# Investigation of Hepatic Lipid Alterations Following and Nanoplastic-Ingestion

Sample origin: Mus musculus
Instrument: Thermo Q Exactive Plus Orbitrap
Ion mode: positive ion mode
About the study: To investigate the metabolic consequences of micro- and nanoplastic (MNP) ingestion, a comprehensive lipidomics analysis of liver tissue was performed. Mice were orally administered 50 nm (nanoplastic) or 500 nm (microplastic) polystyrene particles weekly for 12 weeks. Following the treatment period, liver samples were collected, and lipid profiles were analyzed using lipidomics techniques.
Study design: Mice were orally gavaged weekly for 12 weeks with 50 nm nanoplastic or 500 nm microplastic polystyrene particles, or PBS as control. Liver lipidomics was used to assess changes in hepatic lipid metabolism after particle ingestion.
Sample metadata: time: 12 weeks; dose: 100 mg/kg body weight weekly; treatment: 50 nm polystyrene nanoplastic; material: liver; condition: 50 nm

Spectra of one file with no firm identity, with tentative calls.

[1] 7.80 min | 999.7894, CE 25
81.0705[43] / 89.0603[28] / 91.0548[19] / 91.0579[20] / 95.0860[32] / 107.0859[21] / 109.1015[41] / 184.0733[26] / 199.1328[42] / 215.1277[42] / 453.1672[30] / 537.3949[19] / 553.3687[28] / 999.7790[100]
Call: Fragments with one fitting formula: 109.1015 C8H13+, 107.0859 C8H11+, 95.0860 C7H11+, 91.0548 C7H7+, 89.0603 C4H9O2+, 81.0705 C6H9+. Possible markers: 91.0548 (benzyl or tropylium), 89.0603 (polyethylene glycol unit).

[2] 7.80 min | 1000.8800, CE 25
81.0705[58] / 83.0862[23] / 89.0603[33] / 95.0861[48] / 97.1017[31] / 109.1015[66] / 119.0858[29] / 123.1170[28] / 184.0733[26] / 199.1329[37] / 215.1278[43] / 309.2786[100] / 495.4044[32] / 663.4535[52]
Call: Fragments with one fitting formula: 109.1015 C8H13+, 97.1017 C7H13+, 95.0861 C7H11+, 89.0603 C4H9O2+, 83.0862 C6H11+, 81.0705 C6H9+. Possible markers: 89.0603 (polyethylene glycol unit).

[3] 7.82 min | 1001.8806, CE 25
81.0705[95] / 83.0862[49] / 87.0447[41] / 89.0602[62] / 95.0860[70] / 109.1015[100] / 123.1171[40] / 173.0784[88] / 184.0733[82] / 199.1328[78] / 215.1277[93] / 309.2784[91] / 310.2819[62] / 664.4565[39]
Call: Fragments with one fitting formula: 109.1015 C8H13+, 95.0860 C7H11+, 89.0602 C4H9O2+, 87.0447 C4H7O2+, 83.0862 C6H11+, 81.0705 C6H9+. Possible markers: 89.0602 (polyethylene glycol unit).

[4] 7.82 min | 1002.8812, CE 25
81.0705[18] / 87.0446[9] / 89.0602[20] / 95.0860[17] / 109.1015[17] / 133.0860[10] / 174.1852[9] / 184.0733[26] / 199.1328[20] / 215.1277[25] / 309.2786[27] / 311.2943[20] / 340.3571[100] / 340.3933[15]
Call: Fragments with one fitting formula: 109.1015 C8H13+, 95.0860 C7H11+, 89.0602 C4H9O2+, 87.0446 C4H7O2+, 81.0705 C6H9+. Possible markers: 89.0602 (polyethylene glycol unit).

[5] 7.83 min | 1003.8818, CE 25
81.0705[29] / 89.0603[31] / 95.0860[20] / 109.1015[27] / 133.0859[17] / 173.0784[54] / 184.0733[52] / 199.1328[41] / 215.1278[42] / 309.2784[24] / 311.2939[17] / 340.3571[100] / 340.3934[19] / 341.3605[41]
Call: Fragments with one fitting formula: 109.1015 C8H13+, 95.0860 C7H11+, 89.0603 C4H9O2+, 81.0705 C6H9+. Possible markers: 89.0603 (polyethylene glycol unit).

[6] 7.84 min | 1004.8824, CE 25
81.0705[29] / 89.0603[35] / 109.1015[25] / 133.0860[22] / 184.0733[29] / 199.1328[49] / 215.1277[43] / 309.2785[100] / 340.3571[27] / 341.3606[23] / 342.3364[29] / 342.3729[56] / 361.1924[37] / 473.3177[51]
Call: Fragments with one fitting formula: 109.1015 C8H13+, 89.0603 C4H9O2+, 81.0705 C6H9+. Possible markers: 89.0603 (polyethylene glycol unit).

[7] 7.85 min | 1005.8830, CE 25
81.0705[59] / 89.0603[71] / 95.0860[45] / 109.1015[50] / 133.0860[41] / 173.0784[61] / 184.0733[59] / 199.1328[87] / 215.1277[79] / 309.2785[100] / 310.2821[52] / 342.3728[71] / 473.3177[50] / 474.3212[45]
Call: Fragments with one fitting formula: 109.1015 C8H13+, 95.0860 C7H11+, 89.0603 C4H9O2+, 81.0705 C6H9+. Possible markers: 89.0603 (polyethylene glycol unit).

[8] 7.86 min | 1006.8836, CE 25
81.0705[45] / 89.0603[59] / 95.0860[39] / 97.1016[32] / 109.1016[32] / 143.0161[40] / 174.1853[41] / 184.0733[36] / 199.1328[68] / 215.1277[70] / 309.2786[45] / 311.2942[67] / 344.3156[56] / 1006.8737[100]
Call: Fragments with one fitting formula: 109.1016 C8H13+, 97.1016 C7H13+, 95.0860 C7H11+, 89.0603 C4H9O2+, 81.0705 C6H9+. Possible markers: 89.0603 (polyethylene glycol unit).

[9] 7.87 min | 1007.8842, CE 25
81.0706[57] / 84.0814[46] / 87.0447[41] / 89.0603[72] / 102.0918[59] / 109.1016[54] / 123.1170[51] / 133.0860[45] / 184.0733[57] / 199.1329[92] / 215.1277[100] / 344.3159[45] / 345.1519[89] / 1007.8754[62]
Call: Fragments with one fitting formula: 109.1016 C8H13+, 102.0918 C5H12NO+, 89.0603 C4H9O2+, 87.0447 C4H7O2+, 84.0814 C5H10N+, 81.0706 C6H9+. Possible markers: 89.0603 (polyethylene glycol unit), 84.0814 (lysine or pipecolate immonium).

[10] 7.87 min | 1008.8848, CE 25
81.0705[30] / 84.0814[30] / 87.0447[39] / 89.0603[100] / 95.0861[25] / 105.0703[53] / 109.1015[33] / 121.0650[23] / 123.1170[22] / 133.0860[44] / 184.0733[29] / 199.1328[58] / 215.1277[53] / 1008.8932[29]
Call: Fragments with one fitting formula: 109.1015 C8H13+, 105.0703 C8H9+, 95.0861 C7H11+, 89.0603 C4H9O2+, 87.0447 C4H7O2+, 84.0814 C5H10N+, 81.0705 C6H9+. Possible markers: 89.0603 (polyethylene glycol unit), 84.0814 (lysine or pipecolate immonium).

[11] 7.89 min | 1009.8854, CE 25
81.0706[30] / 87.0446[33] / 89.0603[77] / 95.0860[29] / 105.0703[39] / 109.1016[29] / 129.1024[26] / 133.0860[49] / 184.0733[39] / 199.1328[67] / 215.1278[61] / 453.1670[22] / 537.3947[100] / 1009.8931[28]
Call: Fragments with one fitting formula: 109.1016 C8H13+, 105.0703 C8H9+, 95.0860 C7H11+, 89.0603 C4H9O2+, 87.0446 C4H7O2+, 81.0706 C6H9+. Possible markers: 89.0603 (polyethylene glycol unit).

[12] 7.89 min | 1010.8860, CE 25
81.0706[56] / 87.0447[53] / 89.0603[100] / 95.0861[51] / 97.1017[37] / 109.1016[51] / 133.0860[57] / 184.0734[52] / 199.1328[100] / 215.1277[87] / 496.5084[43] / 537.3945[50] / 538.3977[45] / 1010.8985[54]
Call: Fragments with one fitting formula: 109.1016 C8H13+, 97.1017 C7H13+, 95.0861 C7H11+, 89.0603 C4H9O2+, 87.0447 C4H7O2+, 81.0706 C6H9+. Possible markers: 89.0603 (polyethylene glycol unit).

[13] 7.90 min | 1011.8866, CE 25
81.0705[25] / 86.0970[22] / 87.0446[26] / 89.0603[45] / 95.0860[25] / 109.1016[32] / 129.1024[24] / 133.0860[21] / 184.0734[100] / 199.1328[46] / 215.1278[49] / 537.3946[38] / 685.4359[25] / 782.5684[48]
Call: Fragments with one fitting formula: 109.1016 C8H13+, 95.0860 C7H11+, 89.0603 C4H9O2+, 87.0446 C4H7O2+, 86.0970 C5H12N+, 81.0705 C6H9+. Possible markers: 89.0603 (polyethylene glycol unit).

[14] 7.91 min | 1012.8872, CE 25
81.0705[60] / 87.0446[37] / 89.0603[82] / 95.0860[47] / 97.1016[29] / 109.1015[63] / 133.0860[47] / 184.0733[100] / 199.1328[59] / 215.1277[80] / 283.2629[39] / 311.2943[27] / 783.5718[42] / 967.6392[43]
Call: Fragments with one fitting formula: 109.1015 C8H13+, 97.1016 C7H13+, 95.0860 C7H11+, 89.0603 C4H9O2+, 87.0446 C4H7O2+, 81.0705 C6H9+. Possible markers: 89.0603 (polyethylene glycol unit).

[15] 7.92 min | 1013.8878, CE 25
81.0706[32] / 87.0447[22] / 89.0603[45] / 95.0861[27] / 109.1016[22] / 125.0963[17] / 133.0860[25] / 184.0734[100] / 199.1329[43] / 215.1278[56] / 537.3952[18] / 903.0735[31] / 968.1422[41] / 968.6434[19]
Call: Fragments with one fitting formula: 109.1016 C8H13+, 95.0861 C7H11+, 89.0603 C4H9O2+, 87.0447 C4H7O2+, 81.0706 C6H9+. Possible markers: 89.0603 (polyethylene glycol unit).

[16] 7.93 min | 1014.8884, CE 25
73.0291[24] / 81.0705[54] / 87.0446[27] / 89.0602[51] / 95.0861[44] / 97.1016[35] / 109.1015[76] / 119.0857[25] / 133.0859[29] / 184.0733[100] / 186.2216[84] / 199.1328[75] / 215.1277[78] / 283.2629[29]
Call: Fragments with one fitting formula: 109.1015 C8H13+, 97.1016 C7H13+, 95.0861 C7H11+, 89.0602 C4H9O2+, 87.0446 C4H7O2+, 81.0705 C6H9+, 73.0291 C3H5O2+. Possible markers: 89.0602 (polyethylene glycol unit).

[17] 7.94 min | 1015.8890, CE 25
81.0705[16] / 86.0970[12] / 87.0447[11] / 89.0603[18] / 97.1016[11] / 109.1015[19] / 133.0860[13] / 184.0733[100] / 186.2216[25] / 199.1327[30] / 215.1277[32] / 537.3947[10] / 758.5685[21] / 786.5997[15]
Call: Fragments with one fitting formula: 109.1015 C8H13+, 97.1016 C7H13+, 89.0603 C4H9O2+, 87.0447 C4H7O2+, 86.0970 C5H12N+, 81.0705 C6H9+. Possible markers: 89.0603 (polyethylene glycol unit).

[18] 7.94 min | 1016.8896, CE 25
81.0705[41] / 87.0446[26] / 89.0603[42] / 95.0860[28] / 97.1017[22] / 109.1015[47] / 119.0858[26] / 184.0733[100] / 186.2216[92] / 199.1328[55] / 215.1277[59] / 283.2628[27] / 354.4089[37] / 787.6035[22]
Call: Fragments with one fitting formula: 109.1015 C8H13+, 97.1017 C7H13+, 95.0860 C7H11+, 89.0603 C4H9O2+, 87.0446 C4H7O2+, 81.0705 C6H9+. Possible markers: 89.0603 (polyethylene glycol unit).

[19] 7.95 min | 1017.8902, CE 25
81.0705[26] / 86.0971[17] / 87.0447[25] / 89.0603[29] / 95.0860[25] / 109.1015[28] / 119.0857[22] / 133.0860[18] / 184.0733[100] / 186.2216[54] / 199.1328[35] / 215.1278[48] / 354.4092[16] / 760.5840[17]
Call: Fragments with one fitting formula: 109.1015 C8H13+, 95.0860 C7H11+, 89.0603 C4H9O2+, 87.0447 C4H7O2+, 86.0971 C5H12N+, 81.0705 C6H9+. Possible markers: 89.0603 (polyethylene glycol unit).

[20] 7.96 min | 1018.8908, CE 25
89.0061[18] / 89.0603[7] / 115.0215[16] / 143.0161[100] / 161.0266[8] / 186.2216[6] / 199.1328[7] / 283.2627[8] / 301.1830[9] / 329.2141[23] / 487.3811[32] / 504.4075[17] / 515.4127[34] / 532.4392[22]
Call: Fragments with one fitting formula: 89.0603 C4H9O2+.

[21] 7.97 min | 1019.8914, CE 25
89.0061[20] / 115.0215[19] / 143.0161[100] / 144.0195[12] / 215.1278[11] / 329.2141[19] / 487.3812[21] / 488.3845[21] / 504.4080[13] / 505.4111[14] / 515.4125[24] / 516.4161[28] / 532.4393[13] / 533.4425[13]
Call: No confident match or formula.

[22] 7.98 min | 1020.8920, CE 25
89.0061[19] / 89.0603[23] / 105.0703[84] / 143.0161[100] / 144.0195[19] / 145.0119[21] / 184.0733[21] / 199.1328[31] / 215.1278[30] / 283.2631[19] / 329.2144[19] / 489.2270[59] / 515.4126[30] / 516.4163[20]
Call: Fragments with one fitting formula: 105.0703 C8H9+, 89.0603 C4H9O2+. Possible markers: 89.0603 (polyethylene glycol unit).

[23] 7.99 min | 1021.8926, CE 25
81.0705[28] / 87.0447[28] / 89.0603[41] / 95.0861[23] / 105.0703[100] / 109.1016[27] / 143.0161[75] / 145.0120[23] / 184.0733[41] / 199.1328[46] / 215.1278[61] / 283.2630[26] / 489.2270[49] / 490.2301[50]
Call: Fragments with one fitting formula: 109.1016 C8H13+, 105.0703 C8H9+, 95.0861 C7H11+, 89.0603 C4H9O2+, 87.0447 C4H7O2+, 81.0705 C6H9+. Possible markers: 89.0603 (polyethylene glycol unit).

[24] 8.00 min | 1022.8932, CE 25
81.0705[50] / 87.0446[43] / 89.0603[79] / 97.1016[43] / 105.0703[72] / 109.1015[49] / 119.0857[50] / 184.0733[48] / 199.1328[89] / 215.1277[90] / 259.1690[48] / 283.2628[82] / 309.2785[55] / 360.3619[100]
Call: Fragments with one fitting formula: 109.1015 C8H13+, 105.0703 C8H9+, 97.1016 C7H13+, 89.0603 C4H9O2+, 87.0446 C4H7O2+, 81.0705 C6H9+. Possible markers: 89.0603 (polyethylene glycol unit).

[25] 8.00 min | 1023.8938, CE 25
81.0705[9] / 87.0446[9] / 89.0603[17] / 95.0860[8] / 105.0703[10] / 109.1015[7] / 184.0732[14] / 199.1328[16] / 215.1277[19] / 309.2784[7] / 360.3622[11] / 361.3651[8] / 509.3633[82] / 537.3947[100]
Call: Fragments with one fitting formula: 109.1015 C8H13+, 105.0703 C8H9+, 95.0860 C7H11+, 89.0603 C4H9O2+, 87.0446 C4H7O2+, 81.0705 C6H9+. Possible markers: 89.0603 (polyethylene glycol unit).

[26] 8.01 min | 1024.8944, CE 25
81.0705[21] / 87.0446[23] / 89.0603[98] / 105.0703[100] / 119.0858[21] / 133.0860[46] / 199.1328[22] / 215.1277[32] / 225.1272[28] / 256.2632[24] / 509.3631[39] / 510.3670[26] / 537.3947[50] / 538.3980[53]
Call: Fragments with one fitting formula: 105.0703 C8H9+, 89.0603 C4H9O2+, 87.0446 C4H7O2+, 81.0705 C6H9+. Possible markers: 89.0603 (polyethylene glycol unit).

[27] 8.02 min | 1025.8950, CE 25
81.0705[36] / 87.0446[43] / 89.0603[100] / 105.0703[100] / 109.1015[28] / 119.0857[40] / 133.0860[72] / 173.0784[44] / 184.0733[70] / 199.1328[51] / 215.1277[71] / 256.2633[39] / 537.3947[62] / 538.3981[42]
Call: Fragments with one fitting formula: 109.1015 C8H13+, 105.0703 C8H9+, 89.0603 C4H9O2+, 87.0446 C4H7O2+, 81.0705 C6H9+. Possible markers: 89.0603 (polyethylene glycol unit).

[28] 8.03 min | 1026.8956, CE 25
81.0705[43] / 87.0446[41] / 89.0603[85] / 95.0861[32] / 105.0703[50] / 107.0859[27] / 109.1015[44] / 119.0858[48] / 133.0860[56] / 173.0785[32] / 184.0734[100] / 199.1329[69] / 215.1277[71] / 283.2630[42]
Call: Fragments with one fitting formula: 109.1015 C8H13+, 107.0859 C8H11+, 105.0703 C8H9+, 95.0861 C7H11+, 89.0603 C4H9O2+, 87.0446 C4H7O2+, 81.0705 C6H9+. Possible markers: 89.0603 (polyethylene glycol unit).

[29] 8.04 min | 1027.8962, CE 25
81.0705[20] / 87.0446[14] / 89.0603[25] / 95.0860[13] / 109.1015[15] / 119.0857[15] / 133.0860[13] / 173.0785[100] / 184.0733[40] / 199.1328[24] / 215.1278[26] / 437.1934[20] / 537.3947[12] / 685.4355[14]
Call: Fragments with one fitting formula: 109.1015 C8H13+, 95.0860 C7H11+, 89.0603 C4H9O2+, 87.0446 C4H7O2+, 81.0705 C6H9+. Possible markers: 89.0603 (polyethylene glycol unit).
